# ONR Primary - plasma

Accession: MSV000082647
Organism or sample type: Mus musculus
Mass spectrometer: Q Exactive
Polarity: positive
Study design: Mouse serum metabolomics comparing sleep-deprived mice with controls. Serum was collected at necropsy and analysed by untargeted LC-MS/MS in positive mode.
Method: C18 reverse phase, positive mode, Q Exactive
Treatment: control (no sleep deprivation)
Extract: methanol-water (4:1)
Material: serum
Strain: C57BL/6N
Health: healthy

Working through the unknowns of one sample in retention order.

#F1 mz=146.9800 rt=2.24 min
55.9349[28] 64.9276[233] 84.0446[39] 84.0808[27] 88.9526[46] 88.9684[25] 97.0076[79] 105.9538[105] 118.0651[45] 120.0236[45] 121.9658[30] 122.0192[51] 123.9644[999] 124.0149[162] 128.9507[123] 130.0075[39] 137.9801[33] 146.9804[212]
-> Reads as inorganic or metal-containing ion. Estimated probability 0.80.

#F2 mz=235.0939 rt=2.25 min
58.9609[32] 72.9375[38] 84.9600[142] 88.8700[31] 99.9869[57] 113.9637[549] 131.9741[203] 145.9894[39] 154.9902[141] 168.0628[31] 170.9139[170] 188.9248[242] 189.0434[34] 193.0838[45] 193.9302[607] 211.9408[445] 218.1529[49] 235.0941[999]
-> Reads as inorganic or metal-containing ion. Estimated probability 0.80.

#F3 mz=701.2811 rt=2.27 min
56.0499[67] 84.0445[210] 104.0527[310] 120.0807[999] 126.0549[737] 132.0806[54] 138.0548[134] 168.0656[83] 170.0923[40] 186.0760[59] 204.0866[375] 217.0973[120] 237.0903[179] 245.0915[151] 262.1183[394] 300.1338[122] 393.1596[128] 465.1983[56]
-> Low-mass fragments fit 168.0656 C8H10NO3+, 138.0548 C7H8NO2+, 132.0806 C9H10N+, 126.0549 C6H8NO2+, 120.0807 C8H10N+, 84.0445 C4H6NO+, 56.0499 C3H6N+. Often a marker: 120.0807 (phenylalanine immonium), 84.0445 (glutamate or glutamine fragment); isomers are possible. Ranked ion formulas (unconfirmed): C37H41N4O10+ 0.15.

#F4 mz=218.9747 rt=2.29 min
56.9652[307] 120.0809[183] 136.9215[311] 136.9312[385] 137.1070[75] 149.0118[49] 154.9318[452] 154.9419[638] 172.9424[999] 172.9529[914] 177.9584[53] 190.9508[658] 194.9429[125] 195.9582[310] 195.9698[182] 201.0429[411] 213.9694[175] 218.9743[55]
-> Reads as inorganic or metal-containing ion. Estimated probability 0.80.

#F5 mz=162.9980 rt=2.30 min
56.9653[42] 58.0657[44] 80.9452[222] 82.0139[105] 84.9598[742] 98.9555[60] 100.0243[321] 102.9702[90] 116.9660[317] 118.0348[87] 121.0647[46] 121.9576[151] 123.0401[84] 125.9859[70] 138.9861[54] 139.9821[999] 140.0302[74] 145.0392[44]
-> Reads as inorganic or metal-containing ion. Estimated probability 0.80.

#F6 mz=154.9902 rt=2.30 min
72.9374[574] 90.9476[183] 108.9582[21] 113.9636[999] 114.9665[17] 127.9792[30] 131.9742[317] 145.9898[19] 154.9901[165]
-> Reads as inorganic or metal-containing ion. Estimated probability 0.80.

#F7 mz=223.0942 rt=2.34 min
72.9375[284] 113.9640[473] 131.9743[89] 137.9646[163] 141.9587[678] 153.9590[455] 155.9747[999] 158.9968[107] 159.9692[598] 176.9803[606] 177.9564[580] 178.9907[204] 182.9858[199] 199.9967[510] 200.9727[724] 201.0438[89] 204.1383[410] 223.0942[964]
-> Reads as inorganic or metal-containing ion. Estimated probability 0.80.

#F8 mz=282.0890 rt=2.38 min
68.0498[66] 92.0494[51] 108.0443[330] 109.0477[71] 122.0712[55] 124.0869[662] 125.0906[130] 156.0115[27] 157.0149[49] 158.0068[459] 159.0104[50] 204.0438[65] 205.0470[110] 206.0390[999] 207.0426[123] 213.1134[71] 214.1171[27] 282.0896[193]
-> Low-mass fragments fit 124.0869 C6H10N3+, 122.0712 C6H8N3+, 108.0443 C6H6NO+, 92.0494 C6H6N+, 68.0498 C4H6N+.

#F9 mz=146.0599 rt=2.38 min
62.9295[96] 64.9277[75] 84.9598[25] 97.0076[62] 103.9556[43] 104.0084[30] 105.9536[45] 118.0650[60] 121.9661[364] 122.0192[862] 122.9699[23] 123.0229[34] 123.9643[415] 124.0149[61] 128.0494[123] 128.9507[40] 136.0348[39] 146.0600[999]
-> Best ion formula, uncertain: C9H8NO+. Some main peaks are unassigned, so the spectrum may be mixed.

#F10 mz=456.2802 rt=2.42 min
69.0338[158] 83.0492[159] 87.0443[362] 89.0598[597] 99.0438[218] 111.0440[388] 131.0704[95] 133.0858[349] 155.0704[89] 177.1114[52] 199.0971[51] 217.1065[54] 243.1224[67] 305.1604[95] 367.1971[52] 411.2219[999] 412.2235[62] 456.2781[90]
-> Precursor loses C2H7N to 411.2219. Ranked ion formulas (unconfirmed): C20H42NO10+ 0.71. If C20H42NO10+: fragments: 411.2219 C18H35O10+, 367.1971 C16H31O9+, 243.1224 C12H19O5+, 217.1065 C10H17O5+, 199.0971 C10H15O4+, 177.1114 C8H17O4+, 155.0704 C8H11O3+, 133.0858 C6H13O3+, 131.0704 C6H11O3+, 111.0440 C6H7O2+, 99.0438 C5H7O2+, 89.0598 C4H9O2+, 87.0443 C4H7O2+, 83.0492 C5H7O+, 69.0338 C4H5O+.

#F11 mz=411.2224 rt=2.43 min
69.0338[320](C4H5O+) 70.0656[37] 83.0493[176](C5H7O+) 84.0447[47] 86.0967[38] 87.0441[736](C4H7O2+) 89.0597[999](C4H9O2+) 99.0441[310](C5H7O2+) 111.0441[502](C6H7O2+) 125.0594[42](C7H9O2+) 126.0542[47] 129.0542[41](C6H9O3+) 131.0703[129](C6H11O3+) 133.0857[472](C6H13O3+) 151.0962[47](C6H15O4+) 155.0705[263](C8H11O3+) 175.0976[45] 411.2240[50](C18H35O10+ (precursor))
-> C18H35O10+; most likely C18H34O10 as [M+H]+. No structure assigned. Estimated probability 0.87.
Candidates for C18H34O10 [M+H]+, with the chance of each: OCCOCCOCCOC1COC2C(OCCOCCOCCO)COC12 (in silico), p=0.10; other, p=0.90

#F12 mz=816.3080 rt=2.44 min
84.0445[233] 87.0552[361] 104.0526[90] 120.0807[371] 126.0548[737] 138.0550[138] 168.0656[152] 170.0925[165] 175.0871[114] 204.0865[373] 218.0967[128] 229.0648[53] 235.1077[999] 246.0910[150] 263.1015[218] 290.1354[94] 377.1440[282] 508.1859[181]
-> Low-mass fragments fit 170.0925 C7H12N3O2+, 168.0656 C8H10NO3+, 138.0550 C7H8NO2+, 126.0548 C6H8NO2+, 120.0807 C8H10N+, 87.0552 C3H7N2O+, 84.0445 C4H6NO+. Often a marker: 120.0807 (phenylalanine immonium), 84.0445 (glutamate or glutamine fragment); isomers are possible.

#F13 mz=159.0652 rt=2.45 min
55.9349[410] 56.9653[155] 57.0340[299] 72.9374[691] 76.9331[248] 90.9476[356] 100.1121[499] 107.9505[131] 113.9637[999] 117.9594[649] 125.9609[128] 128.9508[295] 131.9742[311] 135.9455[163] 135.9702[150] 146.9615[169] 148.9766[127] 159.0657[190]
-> Best ion formula, uncertain: C7H11O4+. This spectrum alone may not be enough to confirm it. Some main peaks are unassigned, so the spectrum may be mixed.

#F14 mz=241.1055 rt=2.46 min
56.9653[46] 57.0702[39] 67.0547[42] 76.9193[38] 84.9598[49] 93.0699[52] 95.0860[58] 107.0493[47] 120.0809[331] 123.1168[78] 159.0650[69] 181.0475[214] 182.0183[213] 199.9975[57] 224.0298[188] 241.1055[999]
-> Low-mass fragments fit 123.1168 C9H15+, 120.0809 C8H10N+, 107.0493 C7H7O+, 95.0860 C7H11+, 93.0699 C7H9+, 67.0547 C5H7+, 57.0702 C4H9+. Often a marker: 120.0809 (phenylalanine immonium); isomers are possible.

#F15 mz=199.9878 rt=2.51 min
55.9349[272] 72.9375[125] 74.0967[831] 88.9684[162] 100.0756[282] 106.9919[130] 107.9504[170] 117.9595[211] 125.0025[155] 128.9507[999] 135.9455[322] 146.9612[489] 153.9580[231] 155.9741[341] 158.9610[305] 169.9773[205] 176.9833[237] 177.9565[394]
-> Reads as inorganic or metal-containing ion. Estimated probability 0.80.

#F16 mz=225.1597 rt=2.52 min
84.0808[514](C5H10N+) 84.9597[12] 85.0648[13] 86.0964[50](C5H12N+) 96.0807[480](C6H10N+) 97.0842[13] 108.0806[31](C7H10N+) 109.1012[15] 110.0962[12] 130.0862[166](C6H12NO2+ (loss of C6H9N)) 148.1122[11] 162.1276[165](C11H16N+ (loss of CH5NO2)) 164.1432[21](C11H18N+ (loss of CH3NO2)) 179.1537[24](C11H19N2+ (loss of CH2O2)) 180.1382[494](C11H18NO+ (loss of CH3NO)) 181.1418[25] 208.1331[23](C12H18NO2+ (loss of NH3)) 225.1597[999](C12H21N2O2+ (precursor))
-> Tentatively 2-amino-6-(2,5-dimethylpyrrol-1-yl)hexanoic acid, Cc1ccc(C)n1CCCCC(N)C(=O)O (C12H20N2O2, [M+H]+). Likely class: Carboxylic acids and derivatives. Estimated probability 0.69.
Candidates for C12H20N2O2 [M+H]+, with the chance of each: 2-amino-6-(2,5-dimethylpyrrol-1-yl)hexanoic acid, Cc1ccc(C)n1CCCCC(N)C(=O)O, p=0.69; other, p=0.31

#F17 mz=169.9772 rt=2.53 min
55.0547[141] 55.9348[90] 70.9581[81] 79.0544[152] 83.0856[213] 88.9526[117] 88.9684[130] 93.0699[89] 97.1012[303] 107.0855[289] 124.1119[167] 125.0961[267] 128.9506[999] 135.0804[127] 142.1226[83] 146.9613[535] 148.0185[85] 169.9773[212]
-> Probably not a sample metabolite as such: iron adduct ion, FeC4H6N2O2+. A better scan would help confirm this. Estimated probability 0.92.

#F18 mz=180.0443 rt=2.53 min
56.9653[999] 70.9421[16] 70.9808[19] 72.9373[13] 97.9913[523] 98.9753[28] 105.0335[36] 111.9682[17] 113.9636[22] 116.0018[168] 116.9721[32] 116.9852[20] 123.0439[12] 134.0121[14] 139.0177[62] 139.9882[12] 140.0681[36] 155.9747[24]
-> Probably not a sample metabolite as such: calcium adduct ion, CaC6H10N3O+. Estimated probability 0.94.

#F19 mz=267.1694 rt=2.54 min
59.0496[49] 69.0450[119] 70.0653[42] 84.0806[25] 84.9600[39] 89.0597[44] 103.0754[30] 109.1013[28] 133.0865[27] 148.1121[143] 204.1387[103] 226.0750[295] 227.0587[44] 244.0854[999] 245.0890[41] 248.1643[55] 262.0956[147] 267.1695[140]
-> Best ion formula, uncertain: C14H23N2O3+. A better scan would help confirm this. Some main peaks are unassigned, so the spectrum may be mixed.

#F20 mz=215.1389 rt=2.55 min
56.9652[88] 61.0401[430] 67.0546[102](C5H7+) 71.0131[113](C3H3O2+) 74.0966[99](C4H12N+) 85.0396[132](C3H5N2O+) 95.0856[497](C7H11+) 109.1012[92](C8H13+) 133.9269[219] 151.9375[391] 153.1024[100](C8H13N2O+ (loss of C2H6O2)) 154.1228[281](C9H16NO+ (loss of CH3NO2)) 155.1067[977](C9H15O2+ (loss of CH4N2O)) 157.0263[183] 174.9538[131] 187.0903[155] 197.0480[262] 215.1403[999](C10H19N2O3+ (precursor))
-> Tentatively Dethiobiotin, CC1NC(=O)NC1CCCCCC(=O)O (C10H18N2O3, [M+H]+). A better scan would help confirm this. Estimated probability 0.55.
Candidates for C10H18N2O3 [M+H]+, with the chance of each: Dethiobiotin, CC1NC(=O)NC1CCCCCC(=O)O, p=0.55; other, p=0.45

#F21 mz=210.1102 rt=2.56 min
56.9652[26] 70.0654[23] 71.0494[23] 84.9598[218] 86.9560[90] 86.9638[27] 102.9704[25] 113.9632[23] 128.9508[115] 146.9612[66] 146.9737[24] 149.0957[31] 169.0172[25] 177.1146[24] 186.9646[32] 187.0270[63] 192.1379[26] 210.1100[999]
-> Reads as inorganic or metal-containing ion. A better scan would help confirm this. Estimated probability 0.78.

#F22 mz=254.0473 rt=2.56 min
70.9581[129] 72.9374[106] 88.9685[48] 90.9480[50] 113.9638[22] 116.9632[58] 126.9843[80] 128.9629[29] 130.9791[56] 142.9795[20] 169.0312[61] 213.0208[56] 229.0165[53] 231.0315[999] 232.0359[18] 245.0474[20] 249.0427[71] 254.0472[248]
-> Probably not a sample metabolite as such: iron adduct ion, FeC10H16NO3+. Estimated probability 0.74.

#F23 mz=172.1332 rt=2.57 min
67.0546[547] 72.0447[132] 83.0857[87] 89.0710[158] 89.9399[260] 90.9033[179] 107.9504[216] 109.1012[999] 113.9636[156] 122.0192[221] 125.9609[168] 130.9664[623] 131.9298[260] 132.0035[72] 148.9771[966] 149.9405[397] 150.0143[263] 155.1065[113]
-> C9H18NO2+; most likely C9H14O2 as [M+NH4]+. No structure assigned. Some main peaks are unassigned, so the spectrum may be mixed.

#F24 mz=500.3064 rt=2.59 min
69.0338[88](C4H5O+) 72.0810[68] 87.0440[490](C4H7O2+) 89.0598[999](C4H9O2+) 99.0440[439](C5H7O2+) 111.0439[311](C6H7O2+) 131.0702[83](C6H11O3+) 133.0857[649](C6H13O3+) 155.0702[283](C8H11O3+) 173.0806[74](C8H13O4+) 177.1126[84](C8H17O4+) 195.1231[88](C8H19O5+) 243.1230[72](C12H19O5+) 261.1349[73] 338.6886[63] 419.3101[64] 455.2501[726](C20H39O11+ (loss of C2H7N)) 456.2513[73]
-> Best ion formula, uncertain: C22H46NO11+. Estimated probability 0.64.
Candidates for C22H42O11 [M+NH4]+, with the chance of each: CCOCCOCCOCCOC1COC2C(OCCOCCOCCOCCO)COC12 (in silico), p=0.12; other, p=0.88

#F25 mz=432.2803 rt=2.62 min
73.0652[12] 87.0442[60](C4H7O2+) 89.0598[999](C4H9O2+ (*CCOCCO)) 90.0631[18] 107.0703[12] 130.0864[18] 131.0705[23] 133.0860[612](C6H13O3+ (*CCOCCOCCO)) 134.0894[15] 177.1122[158](C8H17O4+ (*CCOCCOCCOCCO)) 221.1387[26] 327.2022[15] 371.2268[13] 415.2538[97](C18H39O10+ (loss of NH3))
-> [M+NH4]+ of C18H38O10, probably Nonaethylene glycol, OCCOCCOCCOCCOCCOCCOCCOCCOCCO. Likely class: Organooxygen compounds. Estimated probability 0.88.
Candidates for C18H38O10 [M+NH4]+, with the chance of each: Nonaethylene glycol, OCCOCCOCCOCCOCCOCCOCCOCCOCCO, p=0.88; other, p=0.12
